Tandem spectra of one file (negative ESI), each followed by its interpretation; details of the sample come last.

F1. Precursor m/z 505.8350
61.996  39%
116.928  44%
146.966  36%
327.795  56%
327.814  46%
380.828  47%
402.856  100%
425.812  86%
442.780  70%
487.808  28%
Reads as inorganic or metal-containing ion. A better scan would help confirm this. Estimated probability 0.72. tR 713 s. CE 30.

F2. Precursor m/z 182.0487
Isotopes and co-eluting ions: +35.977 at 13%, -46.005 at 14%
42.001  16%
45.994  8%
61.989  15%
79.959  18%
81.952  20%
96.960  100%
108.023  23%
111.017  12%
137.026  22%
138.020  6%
Ranked ion formulas (unconfirmed): C5H12NO4S- (44% of fragment height). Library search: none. tR 714 s. CE 30.

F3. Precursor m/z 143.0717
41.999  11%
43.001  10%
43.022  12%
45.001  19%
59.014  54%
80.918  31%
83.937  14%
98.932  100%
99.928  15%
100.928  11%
Tentative composition C7H11O3-. Some main peaks are unassigned, so the spectrum may be mixed. The spectrum may be mixed. tR 716 s. CE 30.

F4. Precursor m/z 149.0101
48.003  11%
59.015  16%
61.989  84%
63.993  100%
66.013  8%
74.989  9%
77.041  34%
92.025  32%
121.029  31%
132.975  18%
Low-mass fragments fit 59.015 C2H3O2-. No formula scored well. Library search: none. The spectrum may be mixed. tR 716 s. CE 30.

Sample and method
Acquired on: ABI Sciex 6600 TripleTOF
Preparation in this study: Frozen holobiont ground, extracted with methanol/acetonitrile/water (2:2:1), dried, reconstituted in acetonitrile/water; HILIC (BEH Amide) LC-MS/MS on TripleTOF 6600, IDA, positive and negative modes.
This injection: run type: pooled QC; method: HILIC, negative mode; chromatography: HILIC; ACQUITY UPLC BEH Amide (100 x 2.1mm,1.7um); material: Holobiont; sample source: holobiont
Title: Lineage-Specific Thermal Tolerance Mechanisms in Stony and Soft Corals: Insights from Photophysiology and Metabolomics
